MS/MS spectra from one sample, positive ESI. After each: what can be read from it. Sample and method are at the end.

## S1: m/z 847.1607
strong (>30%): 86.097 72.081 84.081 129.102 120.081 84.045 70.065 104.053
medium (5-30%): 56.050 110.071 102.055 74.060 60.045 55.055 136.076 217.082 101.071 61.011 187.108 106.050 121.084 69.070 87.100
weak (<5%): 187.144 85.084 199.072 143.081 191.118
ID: By mass alone: 129.102 C6H13N2O+, 120.081 C8H10N+, 86.097 C5H12N+, 84.081 C5H10N+, 84.045 C4H6NO+, 72.081 C4H10N+, 70.065 C4H8N+, 56.050 C3H6N+. Often a marker: 120.081 (phenylalanine immonium), 86.097 (leucine or isoleucine immonium), 84.081 (lysine or pipecolate immonium); isomers are possible. tR 4.5 min.

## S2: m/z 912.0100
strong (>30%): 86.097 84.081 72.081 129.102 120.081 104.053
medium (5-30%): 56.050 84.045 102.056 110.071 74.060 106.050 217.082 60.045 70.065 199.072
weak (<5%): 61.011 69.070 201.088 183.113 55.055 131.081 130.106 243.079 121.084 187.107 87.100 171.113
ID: By mass alone: 129.102 C6H13N2O+, 120.081 C8H10N+, 102.056 C4H8NO2+, 86.097 C5H12N+, 84.081 C5H10N+, 84.045 C4H6NO+, 72.081 C4H10N+, 56.050 C3H6N+. Often a marker: 120.081 (phenylalanine immonium), 86.097 (leucine or isoleucine immonium), 84.081 (lysine or pipecolate immonium); isomers are possible. tR 4.4 min.

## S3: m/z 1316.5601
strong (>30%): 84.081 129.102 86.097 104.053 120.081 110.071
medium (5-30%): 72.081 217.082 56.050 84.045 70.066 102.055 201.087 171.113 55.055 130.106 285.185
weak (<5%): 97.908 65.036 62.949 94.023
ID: By mass alone: 129.102 C6H13N2O+, 120.081 C8H10N+, 110.071 C5H8N3+, 86.097 C5H12N+, 84.081 C5H10N+, 84.045 C4H6NO+, 72.081 C4H10N+, 56.050 C3H6N+. Often a marker: 120.081 (phenylalanine immonium), 110.071 (histidine immonium), 86.097 (leucine or isoleucine immonium); isomers are possible. tR 4.4 min.

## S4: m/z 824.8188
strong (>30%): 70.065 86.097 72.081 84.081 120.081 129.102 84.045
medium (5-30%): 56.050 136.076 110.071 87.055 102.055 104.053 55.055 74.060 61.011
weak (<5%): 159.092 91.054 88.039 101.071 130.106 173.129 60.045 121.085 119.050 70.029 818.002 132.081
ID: By mass alone: 129.102 C6H13N2O+, 120.081 C8H10N+, 86.097 C5H12N+, 84.081 C5H10N+, 84.045 C4H6NO+, 72.081 C4H10N+, 70.065 C4H8N+, 56.050 C3H6N+. Often a marker: 120.081 (phenylalanine immonium), 86.097 (leucine or isoleucine immonium), 84.081 (lysine or pipecolate immonium); isomers are possible. tR 5.4 min.

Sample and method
Source: Mus musculus
Mass spectrometer: Q Exactive
Study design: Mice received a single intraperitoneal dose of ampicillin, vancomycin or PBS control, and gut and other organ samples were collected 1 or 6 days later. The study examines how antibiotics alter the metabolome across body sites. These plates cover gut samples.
Material: esophagus
Method: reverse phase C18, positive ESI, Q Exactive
Extract: methanol-water (1:1)
Dataset: ABX 3D Mouse Plates 1-16
Repository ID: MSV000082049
